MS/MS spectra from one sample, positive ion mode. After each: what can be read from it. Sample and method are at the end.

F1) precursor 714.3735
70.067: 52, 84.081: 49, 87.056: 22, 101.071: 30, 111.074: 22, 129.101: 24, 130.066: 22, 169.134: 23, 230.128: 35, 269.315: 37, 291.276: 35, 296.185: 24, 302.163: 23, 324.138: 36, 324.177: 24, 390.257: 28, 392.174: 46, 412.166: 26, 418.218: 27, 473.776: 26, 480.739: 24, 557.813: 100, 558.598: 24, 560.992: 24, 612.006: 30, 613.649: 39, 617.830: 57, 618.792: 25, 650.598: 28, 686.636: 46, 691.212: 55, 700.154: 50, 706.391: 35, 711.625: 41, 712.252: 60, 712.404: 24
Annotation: No formula scored well. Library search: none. The spectrum may be mixed. Retention 370 s. Collision energy 15.

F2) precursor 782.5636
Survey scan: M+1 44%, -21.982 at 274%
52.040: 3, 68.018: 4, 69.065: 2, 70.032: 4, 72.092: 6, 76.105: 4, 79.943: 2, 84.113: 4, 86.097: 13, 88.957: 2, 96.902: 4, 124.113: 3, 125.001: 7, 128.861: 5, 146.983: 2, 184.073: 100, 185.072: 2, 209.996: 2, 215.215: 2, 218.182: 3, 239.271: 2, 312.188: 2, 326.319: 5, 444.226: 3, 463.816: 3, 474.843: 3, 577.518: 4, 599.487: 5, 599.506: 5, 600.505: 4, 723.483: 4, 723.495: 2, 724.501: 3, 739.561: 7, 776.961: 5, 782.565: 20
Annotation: Assigned ions: 739.561 C41H81NaO7P+, 86.097 C5H12N+. Tentative composition C42H82NNaO8P+. Retention 396 s. Collision energy 15.

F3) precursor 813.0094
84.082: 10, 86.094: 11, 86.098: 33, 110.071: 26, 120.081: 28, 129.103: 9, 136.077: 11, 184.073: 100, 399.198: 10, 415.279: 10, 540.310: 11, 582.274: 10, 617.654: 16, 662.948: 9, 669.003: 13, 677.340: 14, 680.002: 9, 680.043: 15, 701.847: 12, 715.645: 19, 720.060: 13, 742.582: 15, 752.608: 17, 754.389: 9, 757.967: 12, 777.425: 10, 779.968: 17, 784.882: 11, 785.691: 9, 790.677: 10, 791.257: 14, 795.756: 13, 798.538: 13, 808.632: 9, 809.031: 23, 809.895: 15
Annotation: No formula scored well. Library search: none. The spectrum may be mixed. Retention 381 s. Collision energy 15.

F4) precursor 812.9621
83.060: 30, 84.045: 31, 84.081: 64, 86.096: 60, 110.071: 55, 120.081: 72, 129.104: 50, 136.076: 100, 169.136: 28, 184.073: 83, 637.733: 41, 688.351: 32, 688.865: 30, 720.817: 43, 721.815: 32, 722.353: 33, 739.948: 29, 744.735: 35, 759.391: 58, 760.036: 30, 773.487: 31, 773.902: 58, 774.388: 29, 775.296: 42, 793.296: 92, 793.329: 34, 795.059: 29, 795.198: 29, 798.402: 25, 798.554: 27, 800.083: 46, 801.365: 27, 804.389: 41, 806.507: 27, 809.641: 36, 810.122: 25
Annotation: No formula scored well. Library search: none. The spectrum may be mixed. Retention 376 s. Collision energy 15.

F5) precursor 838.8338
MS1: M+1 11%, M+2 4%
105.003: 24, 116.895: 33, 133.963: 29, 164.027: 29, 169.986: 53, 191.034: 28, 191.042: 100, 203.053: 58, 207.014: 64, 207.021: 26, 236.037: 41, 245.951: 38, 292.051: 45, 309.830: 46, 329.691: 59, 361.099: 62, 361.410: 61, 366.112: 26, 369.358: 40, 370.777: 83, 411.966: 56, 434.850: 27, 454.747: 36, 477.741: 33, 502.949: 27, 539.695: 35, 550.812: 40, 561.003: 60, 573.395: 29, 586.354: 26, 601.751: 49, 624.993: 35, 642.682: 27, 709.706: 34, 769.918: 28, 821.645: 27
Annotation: Tentative composition C57H108NO2+. Some main peaks are unassigned, so the spectrum may be mixed. Retention 45 s. Collision energy 15.

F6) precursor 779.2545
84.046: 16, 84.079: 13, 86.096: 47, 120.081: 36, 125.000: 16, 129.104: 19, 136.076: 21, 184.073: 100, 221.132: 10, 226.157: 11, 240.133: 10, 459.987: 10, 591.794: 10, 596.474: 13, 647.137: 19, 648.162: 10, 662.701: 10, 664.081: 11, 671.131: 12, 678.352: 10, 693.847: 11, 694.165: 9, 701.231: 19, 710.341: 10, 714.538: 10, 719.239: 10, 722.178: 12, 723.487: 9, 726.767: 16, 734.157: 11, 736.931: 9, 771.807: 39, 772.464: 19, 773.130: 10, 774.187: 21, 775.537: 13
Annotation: No formula scored well. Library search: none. The spectrum may be mixed. Retention 377 s. Collision energy 15.

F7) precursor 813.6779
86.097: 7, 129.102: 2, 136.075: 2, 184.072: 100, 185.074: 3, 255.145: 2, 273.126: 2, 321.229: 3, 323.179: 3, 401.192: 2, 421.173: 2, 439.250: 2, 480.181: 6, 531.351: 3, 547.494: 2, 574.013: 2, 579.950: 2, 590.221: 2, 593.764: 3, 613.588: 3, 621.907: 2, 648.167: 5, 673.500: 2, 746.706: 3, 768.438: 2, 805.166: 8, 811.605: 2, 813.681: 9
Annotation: C47H94N2O6P+; most likely C47H93N2O6P as [M+H]+. No structure assigned. The spectrum may be mixed. Retention 397 s. Collision energy 15.

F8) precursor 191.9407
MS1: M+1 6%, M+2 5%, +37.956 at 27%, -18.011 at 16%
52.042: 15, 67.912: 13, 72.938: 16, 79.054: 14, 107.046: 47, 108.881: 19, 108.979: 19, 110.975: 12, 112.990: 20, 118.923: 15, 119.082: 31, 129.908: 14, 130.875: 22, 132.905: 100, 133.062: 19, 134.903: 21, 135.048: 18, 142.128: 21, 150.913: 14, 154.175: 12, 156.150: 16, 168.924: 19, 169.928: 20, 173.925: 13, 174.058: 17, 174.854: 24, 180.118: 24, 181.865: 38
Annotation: Likely inorganic or metal-containing ion. A better scan would help confirm this. Retention 94 s. Collision energy 15.

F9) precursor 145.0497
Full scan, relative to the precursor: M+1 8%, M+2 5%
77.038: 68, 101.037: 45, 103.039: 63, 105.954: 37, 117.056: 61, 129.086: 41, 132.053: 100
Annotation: Precursor loses CO to 117.056, C2H2O to 103.039. Tentative composition C6H9O4+. May be an in-source fragment. Retention 53 s. Collision energy 15.

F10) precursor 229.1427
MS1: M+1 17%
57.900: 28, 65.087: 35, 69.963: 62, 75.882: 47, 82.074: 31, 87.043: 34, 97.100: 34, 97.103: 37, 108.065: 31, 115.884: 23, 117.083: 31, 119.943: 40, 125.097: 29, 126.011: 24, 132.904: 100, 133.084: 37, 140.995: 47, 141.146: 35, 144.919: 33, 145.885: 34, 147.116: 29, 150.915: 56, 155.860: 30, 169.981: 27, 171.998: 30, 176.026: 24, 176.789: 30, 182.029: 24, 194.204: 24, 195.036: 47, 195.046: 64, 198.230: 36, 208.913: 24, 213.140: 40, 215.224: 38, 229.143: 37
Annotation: Precursor loses C5H8O4 to 97.100. Tentative composition C12H21O4+. A better scan would help confirm this. Some main peaks are unassigned, so the spectrum may be mixed. Retention 371 s. Collision energy 15.

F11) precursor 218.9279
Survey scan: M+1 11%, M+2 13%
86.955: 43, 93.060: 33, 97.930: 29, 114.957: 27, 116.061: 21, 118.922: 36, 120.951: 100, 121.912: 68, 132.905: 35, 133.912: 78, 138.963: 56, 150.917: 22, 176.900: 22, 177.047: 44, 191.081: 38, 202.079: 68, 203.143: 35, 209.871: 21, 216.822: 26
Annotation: Precursor loses HPO3 to 138.963, H3PO4 to 120.951. No formula scored well. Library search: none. Retention 225 s. Collision energy 15.

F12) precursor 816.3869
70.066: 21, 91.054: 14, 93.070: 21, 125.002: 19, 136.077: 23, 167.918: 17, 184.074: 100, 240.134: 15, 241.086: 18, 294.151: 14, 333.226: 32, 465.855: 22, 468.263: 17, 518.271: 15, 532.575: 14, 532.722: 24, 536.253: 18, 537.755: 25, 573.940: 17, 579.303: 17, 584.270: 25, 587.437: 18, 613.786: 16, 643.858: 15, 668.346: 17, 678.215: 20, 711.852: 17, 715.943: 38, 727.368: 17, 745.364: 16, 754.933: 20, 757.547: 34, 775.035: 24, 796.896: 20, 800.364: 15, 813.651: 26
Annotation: No formula scored well. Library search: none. The spectrum may be mixed. Retention 382 s. Collision energy 15.

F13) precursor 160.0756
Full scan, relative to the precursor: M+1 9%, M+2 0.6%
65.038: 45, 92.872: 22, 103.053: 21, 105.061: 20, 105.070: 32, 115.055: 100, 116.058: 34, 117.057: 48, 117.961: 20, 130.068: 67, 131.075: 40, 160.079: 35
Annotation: Precursor loses CH3NO to 115.055. C10H10NO+; most likely C10H9NO as [M+H]+. No structure assigned. Retention 56 s. Collision energy 15.
Possible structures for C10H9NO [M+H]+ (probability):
4-aminonaphthalen-1-ol, Nc1ccc(O)c2ccccc12 (0.13)
3-methyl-1H-cyclohepta[b]pyrrol-2-one, Cc1c2cccccc-2[nH]c1=O (0.04)
something else (0.83)

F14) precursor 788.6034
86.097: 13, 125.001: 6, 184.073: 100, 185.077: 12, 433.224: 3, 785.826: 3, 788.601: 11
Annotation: Tentative composition C44H85NO8P+. The selected precursor is its M+2 isotope peak. The spectrum may be mixed. Retention 402 s. Collision energy 15.

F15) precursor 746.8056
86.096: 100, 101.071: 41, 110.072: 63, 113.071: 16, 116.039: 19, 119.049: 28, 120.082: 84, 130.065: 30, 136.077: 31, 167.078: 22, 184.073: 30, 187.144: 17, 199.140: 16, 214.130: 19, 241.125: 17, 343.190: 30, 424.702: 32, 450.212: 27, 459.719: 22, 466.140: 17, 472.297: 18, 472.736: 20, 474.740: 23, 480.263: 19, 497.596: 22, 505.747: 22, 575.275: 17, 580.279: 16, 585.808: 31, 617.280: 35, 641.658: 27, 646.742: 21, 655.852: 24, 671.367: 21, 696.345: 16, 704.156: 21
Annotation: No formula scored well. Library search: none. The spectrum may be mixed. Retention 378 s. Collision energy 15.

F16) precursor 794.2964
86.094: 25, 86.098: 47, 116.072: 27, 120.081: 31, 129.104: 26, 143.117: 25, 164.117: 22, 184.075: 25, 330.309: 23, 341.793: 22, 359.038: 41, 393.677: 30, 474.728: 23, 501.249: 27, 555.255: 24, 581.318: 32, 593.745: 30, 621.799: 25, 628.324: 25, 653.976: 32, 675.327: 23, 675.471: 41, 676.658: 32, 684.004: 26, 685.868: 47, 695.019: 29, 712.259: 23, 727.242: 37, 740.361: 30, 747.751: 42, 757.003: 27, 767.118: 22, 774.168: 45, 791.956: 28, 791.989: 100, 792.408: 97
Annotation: No formula scored well. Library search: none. The spectrum may be mixed. Retention 373 s. Collision energy 15.

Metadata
MS platform: Waters SYNAPT G2-S
